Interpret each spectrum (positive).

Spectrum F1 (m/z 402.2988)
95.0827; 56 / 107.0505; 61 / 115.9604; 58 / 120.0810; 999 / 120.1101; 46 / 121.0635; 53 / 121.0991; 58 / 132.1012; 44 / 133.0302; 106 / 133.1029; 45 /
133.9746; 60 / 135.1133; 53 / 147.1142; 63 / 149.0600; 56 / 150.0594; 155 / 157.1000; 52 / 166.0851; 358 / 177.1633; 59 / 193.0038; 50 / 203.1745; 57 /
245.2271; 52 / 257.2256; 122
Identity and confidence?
C25H40NO3+; most likely C25H39NO3 as [M+H]+. No structure assigned. Estimated probability 0.78. Retention time: 7.7 min.
Peaks: m/z 120.0810 C8H10N+; m/z 132.1012 C6H14NO2+; m/z 149.0600 C9H9O2+; m/z 157.1000 C12H13+; m/z 166.0851 C9H12NO2+; m/z 177.1633 C13H21+; m/z 257.2256 C19H29+

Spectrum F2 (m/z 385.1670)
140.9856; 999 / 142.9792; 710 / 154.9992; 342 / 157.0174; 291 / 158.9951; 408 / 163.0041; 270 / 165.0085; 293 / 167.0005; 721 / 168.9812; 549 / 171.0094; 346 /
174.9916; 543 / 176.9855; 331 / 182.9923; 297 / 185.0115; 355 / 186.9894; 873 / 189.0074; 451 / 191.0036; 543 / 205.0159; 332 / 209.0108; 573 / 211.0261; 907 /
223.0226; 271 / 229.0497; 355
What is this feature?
Likely metal adduct ion. Estimated probability 0.65. Retention time: 7.8 min.

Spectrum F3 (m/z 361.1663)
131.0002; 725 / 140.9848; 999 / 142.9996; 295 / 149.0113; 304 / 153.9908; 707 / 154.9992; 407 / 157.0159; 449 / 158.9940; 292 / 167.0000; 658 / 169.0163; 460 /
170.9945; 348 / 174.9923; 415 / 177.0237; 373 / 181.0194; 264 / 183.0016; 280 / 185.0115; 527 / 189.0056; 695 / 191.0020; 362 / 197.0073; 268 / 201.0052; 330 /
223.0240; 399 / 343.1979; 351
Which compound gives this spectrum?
Likely metal adduct ion. A better scan would help confirm this. Estimated probability 0.78. Retention time: 7.9 min.

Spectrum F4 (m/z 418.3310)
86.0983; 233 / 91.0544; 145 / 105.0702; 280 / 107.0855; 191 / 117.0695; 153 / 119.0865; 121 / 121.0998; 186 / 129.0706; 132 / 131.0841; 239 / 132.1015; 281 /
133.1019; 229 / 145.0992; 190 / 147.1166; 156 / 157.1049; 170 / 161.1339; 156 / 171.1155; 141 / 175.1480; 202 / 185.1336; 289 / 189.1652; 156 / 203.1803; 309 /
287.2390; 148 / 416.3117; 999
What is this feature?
Tentative composition C26H44NO3+. A better scan would help confirm this. Retention time: 7.9 min.

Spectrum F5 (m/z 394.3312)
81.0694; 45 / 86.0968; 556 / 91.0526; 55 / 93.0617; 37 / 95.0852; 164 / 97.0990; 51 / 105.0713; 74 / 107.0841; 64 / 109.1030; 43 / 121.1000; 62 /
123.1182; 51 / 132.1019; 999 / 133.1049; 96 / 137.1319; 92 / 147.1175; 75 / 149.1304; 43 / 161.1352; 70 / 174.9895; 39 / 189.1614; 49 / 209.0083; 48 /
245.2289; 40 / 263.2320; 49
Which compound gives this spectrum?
Probably FA 18:2 amide of leucine, C24H43NO3, as [M+H]+. A better scan would help confirm this. Estimated probability 0.71. Retention time: 7.9 min.
Peaks: m/z 81.0694 C6H9+; m/z 86.0968 C5H12N+; m/z 95.0852 C7H11+; m/z 121.1000 C9H13+; m/z 132.1019 C6H14NO2+; m/z 137.1319 C10H17+; m/z 147.1175 C11H15+

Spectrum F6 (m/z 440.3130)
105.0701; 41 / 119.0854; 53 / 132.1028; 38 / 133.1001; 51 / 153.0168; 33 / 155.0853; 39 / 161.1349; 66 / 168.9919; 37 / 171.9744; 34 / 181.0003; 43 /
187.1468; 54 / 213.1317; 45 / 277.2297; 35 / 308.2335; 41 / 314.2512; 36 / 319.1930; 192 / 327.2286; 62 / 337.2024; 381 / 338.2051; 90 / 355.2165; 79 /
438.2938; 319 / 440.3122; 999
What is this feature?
Tentative composition C26H43NNaO3+. This ion alone may not settle the call. Retention time: 7.9 min.

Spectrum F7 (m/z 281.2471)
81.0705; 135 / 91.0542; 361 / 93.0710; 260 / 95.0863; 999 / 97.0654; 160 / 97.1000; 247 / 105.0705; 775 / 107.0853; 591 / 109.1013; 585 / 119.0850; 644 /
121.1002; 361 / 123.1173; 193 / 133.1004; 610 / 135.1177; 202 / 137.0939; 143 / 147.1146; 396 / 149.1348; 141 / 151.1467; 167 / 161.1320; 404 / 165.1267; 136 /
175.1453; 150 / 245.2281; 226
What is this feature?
Composition C18H33O2+; not identified further. A better scan would help confirm this. Estimated probability 0.98. Retention time: 7.9 min.
Peaks: m/z 81.0705 C6H9+; m/z 91.0542 C7H7+; m/z 95.0863 C7H11+; m/z 97.0654 C6H9O+; m/z 105.0705 C8H9+; m/z 107.0853 C8H11+; m/z 109.1013 C8H13+; m/z 119.0850 C9H11+; m/z 121.1002 C9H13+; m/z 123.1173 C9H15+; m/z 133.1004 C10H13+; m/z 165.1267 C11H17O+

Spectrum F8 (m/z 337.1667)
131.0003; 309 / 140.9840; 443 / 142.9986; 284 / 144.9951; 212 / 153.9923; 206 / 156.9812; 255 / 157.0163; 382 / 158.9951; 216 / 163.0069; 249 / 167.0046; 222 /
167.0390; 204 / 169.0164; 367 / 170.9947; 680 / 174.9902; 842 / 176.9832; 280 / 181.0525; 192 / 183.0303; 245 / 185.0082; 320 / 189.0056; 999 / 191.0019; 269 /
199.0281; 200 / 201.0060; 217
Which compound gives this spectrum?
Likely metal adduct ion. Estimated probability 0.71. Retention time: 7.9 min.

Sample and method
Organism: Mus musculus
Mass spectrometer: impact
Sample: extract: methanol-water (1:1); health: healthy; method: C18 RP-UHPLC, Bruker Maxis Impact, positive ESI; material: caecum tissue
Data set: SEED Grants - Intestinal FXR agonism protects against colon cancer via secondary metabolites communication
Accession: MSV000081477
